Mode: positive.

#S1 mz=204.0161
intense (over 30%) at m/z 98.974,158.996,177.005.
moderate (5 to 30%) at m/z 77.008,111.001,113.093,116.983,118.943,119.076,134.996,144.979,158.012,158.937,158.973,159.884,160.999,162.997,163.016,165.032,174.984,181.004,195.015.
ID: Precursor loses HCN to 177.005. tR 1.3 min.

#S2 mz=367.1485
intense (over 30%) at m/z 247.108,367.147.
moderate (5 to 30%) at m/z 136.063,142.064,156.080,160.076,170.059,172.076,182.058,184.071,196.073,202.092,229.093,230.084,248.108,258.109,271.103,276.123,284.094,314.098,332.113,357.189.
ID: By mass alone: 156.080 C11H10N+, 142.064 C10H8N+. tR 1.3 min.

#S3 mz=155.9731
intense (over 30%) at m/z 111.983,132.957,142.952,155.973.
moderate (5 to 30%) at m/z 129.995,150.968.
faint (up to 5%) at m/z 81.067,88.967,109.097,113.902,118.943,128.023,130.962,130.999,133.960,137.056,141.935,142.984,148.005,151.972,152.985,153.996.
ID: Reads as inorganic or metal-containing ion. tR 1.4 min.

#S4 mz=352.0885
intense (over 30%) at m/z 112.050 [C4H6N3O+].
moderate (5 to 30%) at m/z 97.028 [C5H5O2+],241.049 [C10H12NO4P+•].
faint (up to 5%) at m/z 84.082,98.981,112.010,113.056,124.076,127.015,153.003,171.129,174.966,189.953,210.962,218.058,230.119,259.049,278.945,291.978,292.942,293.033,350.118.
ID: Tentative composition C11H19N3O8P+. tR 1.4 min.
Possible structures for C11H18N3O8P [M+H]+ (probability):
  COP(=O)(OC)OCC1OC(n2ccc(N)nc2=O)C(O)C1O: 22%
  CCOP(=O)(O)OCC1OC(n2ccc(N)nc2=O)C(O)C1O: 18%
  other: 60%

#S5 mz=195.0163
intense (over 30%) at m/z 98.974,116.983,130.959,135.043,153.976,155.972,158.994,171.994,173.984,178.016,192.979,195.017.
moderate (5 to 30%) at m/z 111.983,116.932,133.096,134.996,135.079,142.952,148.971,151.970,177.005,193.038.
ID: Reads as inorganic or metal-containing ion. This scan alone may not settle the call. tR 1.5 min.

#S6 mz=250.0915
intense (over 30%) at m/z 136.061 [C5H6N5+ loss of C5H6O3],250.092 [C10H12N5O3+ precursor].
moderate (5 to 30%) at m/z 98.973,112.050 [C4H6N3O+ loss of C6H6N2O2],123.952,137.067,151.002,170.050,189.007,189.032,202.022,204.088,205.087,206.982,207.019,208.017,228.022.
faint (up to 5%) at m/z 102.007,142.999,152.934,162.008,202.999.
ID: Tentative composition C10H12N5O3+. This scan alone may not settle the call. tR 1.5 min.
Possible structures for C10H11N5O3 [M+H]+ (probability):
  Nc1ncnc2c1ncn2C1OC(CO)C=C1O: 7%
  Nc1ncnc2c1ncn2C1C=C(O)C(CO)O1 (in silico): 4%
  other: 89%

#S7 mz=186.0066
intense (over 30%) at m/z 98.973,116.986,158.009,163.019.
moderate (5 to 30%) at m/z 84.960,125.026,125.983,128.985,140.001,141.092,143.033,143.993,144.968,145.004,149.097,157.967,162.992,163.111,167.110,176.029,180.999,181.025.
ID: Likely calcium adduct ion: CaC6H7N2ONa+. tR 1.6 min.

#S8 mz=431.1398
intense (over 30%) at m/z 136.061 [C4H10NO4+],137.045 [C5H5N4O+].
moderate (5 to 30%) at m/z 130.863,133.047,136.093,138.049,306.978.
faint (up to 5%) at m/z 137.003,238.166,249.931,258.124 [C14H16N3O2+ loss of C2H7NO8],262.999,268.101,273.036,274.138 [C11H20N3O5+ loss of C5H3NO5],341.238,347.985,369.026,375.058,408.039,420.895,431.140 [C16H23N4O10+ precursor].
ID: C16H23N4O10+; most likely C16H22N4O10 as [M+H]+. No structure assigned. This scan alone may not settle the call. tR 1.6 min.

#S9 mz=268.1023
intense (over 30%) at m/z 136.061 [C5H6N5+ loss of C5H8O4],268.103 [C10H14N5O4+ precursor].
moderate (5 to 30%) at m/z 99.045,105.032 [C7H5O+ loss of C3H9N5O3],120.043,132.953,133.046,158.975,161.036,165.990,166.953,180.977,182.966,183.984,204.057,206.153,206.988,221.992,238.074,249.240,251.120.
faint (up to 5%) at m/z 164.973.
ID: Tentative composition C10H14N5O4+. tR 1.7 min.
Possible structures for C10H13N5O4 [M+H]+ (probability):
  Adenosine, Nc1ncnc2c1ncn2C1OC(CO)C(O)C1O: 26%
  other: 74%

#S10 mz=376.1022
intense (over 30%) at m/z 136.061,376.099 [C12H19N5O7P+ precursor].
moderate (5 to 30%) at m/z 97.022,98.030,119.011,133.049,148.996,185.125,197.020,202.964,241.039,247.122,264.993 [C5H6N4O7P+ loss of C7H13N],267.054,272.931,276.073,280.144,288.037,289.246,317.926,330.065,374.068.
ID: C12H19N5O7P+; most likely C12H18N5O7P as [M+H]+. No structure assigned. Likely class: Purine nucleotides. This scan alone may not settle the call. tR 1.7 min.
Possible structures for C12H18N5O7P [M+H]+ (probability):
  CCOP(=O)(O)OCC1OC(n2cnc3c(N)ncnc32)C(O)C1O: 21%
  other: 79%

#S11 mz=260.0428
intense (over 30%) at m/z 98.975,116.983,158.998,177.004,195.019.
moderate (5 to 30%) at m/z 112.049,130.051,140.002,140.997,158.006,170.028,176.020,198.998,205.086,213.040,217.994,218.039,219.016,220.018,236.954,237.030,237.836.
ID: Likely calcium adduct ion: CaC8H14NO6+. tR 1.7 min.

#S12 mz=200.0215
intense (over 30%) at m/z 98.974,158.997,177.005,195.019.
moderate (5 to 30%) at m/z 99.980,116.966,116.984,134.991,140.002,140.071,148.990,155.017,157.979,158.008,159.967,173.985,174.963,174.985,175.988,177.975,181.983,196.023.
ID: Likely calcium adduct ion: CaC6H10NO4+. tR 1.8 min.

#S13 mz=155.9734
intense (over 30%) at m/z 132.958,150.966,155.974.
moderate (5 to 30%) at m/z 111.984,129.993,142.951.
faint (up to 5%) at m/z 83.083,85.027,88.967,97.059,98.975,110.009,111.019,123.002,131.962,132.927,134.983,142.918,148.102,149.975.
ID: Reads as inorganic or metal-containing ion. tR 1.9 min.

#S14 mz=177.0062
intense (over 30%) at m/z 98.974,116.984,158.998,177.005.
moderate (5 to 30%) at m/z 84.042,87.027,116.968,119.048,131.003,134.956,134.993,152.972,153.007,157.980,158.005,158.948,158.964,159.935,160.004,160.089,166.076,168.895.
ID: Reads as inorganic or metal-containing ion. tR 2.0 min.

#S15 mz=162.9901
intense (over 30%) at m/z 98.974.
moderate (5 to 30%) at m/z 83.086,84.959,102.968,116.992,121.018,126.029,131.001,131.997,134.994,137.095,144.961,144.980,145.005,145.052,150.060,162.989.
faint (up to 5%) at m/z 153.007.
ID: Reads as inorganic or metal-containing ion. tR 2.0 min.

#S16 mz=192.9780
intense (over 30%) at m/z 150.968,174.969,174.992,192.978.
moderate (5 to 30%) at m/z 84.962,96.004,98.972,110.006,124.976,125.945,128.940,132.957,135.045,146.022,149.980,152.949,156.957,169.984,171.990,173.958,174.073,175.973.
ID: Precursor loses 2 H2O to 156.957, C2H2O to 150.968, C2H4O2 to 132.957. tR 2.0 min.

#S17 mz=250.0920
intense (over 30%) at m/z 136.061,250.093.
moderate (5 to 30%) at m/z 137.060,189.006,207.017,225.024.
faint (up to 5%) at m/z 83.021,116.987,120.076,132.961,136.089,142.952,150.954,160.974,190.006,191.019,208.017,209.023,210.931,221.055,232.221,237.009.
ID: Formula candidates: C9H16NO7+, score 0.25. tR 2.1 min.

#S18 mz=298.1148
intense (over 30%) at m/z 166.072 [C8H10N2O2+•].
moderate (5 to 30%) at m/z 84.080 [C5H10N+],130.068,139.113,167.018 [C5H3N4O3+ loss of C6H13NO2],167.072,178.919,187.072,190.952,202.903,209.189,211.062,217.091 [C7H13N4O4+ loss of C4H3NO],222.991,232.971,233.957,252.126,252.920,269.981,271.034,276.939,281.118.
ID: Tentative composition C11H16N5O5+. Likely class: Purine nucleosides. tR 2.1 min.

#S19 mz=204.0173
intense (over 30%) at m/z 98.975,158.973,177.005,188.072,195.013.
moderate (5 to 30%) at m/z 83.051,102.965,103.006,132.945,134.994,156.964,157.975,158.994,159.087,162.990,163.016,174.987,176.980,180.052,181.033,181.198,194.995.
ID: Precursor loses HCN to 177.005, C2H6O to 157.975. tR 2.1 min.

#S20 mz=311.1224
intense (over 30%) at m/z 165.053 [C9H9O3+ loss of C5H10N2O3],182.080 [C9H12NO3+ loss of C5H7NO3],311.121 [C14H19N2O6+ precursor].
moderate (5 to 30%) at m/z 96.063,99.061,109.102 [C8H13+],123.042,133.082,134.056,135.001,136.071,162.987,180.089 [C9H12N2O2+•],202.093,246.235,249.880,250.093 [C12H14N2O4+•],250.108,255.042,274.043,283.048,294.095 [C14H16NO6+ loss of NH3].
ID: [M+H]+ of C14H18N2O6; probably Glutamyltyrosine, NC(CCC(=O)NC(Cc1ccc(O)cc1)C(=O)O)C(=O)O or a near isomer. Likely class: Carboxylic acids and derivatives. tR 2.1 min.
Possible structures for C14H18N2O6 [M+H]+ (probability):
  Glutamyltyrosine, NC(CCC(=O)NC(Cc1ccc(O)cc1)C(=O)O)C(=O)O: 45%
  alpha-Glutamyl-Tyrosine, NC(CCC(=O)O)C(=O)NC(Cc1ccc(O)cc1)C(=O)O: 7%
  NC(CCC(=O)NC(Cc1cccc(O)c1)C(=O)O)C(=O)O (in silico): 5%
  other: 43%

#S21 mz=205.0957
intense (over 30%) at m/z 188.070 [C11H10NO2+ loss of NH3].
moderate (5 to 30%) at m/z 98.976,116.985,118.065 [C8H8N+ (*c1c[nH]c2ccccc12)],144.078,146.060 [C9H8NO+ loss of C2H5NO],158.974,158.995,163.016,170.057,177.002,195.017,205.093.
faint (up to 5%) at m/z 128.994,130.066,132.075,132.955,145.005,150.969,152.972,159.092,189.085.
ID: Likely Tryptophan, NC(Cc1c[nH]c2ccccc12)C(=O)O (C11H12N2O2, [M+H]+). Likely class: Indoles and derivatives. tR 2.1 min.
Possible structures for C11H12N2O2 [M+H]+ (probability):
  Tryptophan, NC(Cc1c[nH]c2ccccc12)C(=O)O: 80%
  other: 20%

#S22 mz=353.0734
intense (over 30%) at m/z 97.027 [C5H5O2+].
moderate (5 to 30%) at m/z 84.080 [C5H10N+],98.985,112.048,113.032,146.058,154.939,164.973,166.061 [C5H13NO3P+ loss of C6H5NO6],216.957,218.993,227.060,241.049 [C10H12NO4P+•],249.021,264.082,265.104,279.077,291.098,301.948,302.194,312.903,353.071 [C11H18N2O9P+ precursor].
ID: Tentatively nicotinate mononucleotide, O=C([O-])c1ccc[n+](C2OC(COP(=O)(O)O)C(O)C2O)c1 (C11H14NO9P, [M+NH4]+). tR 2.2 min.
Possible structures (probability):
  nicotinate mononucleotide, O=C([O-])c1ccc[n+](C2OC(COP(=O)(O)O)C(O)C2O)c1 as [M+NH4]+: 56%
  COP(=O)(OC)OCC1OC(n2ccc(=O)[nH]c2=O)C(O)C1O as [M+H]+: 4%
  other: 40%

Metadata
Sample origin: Mus musculus
MS platform: maXis
Health: autism spectrum disorder model
Data set: CalTech murine model autism study 1st set
Tags: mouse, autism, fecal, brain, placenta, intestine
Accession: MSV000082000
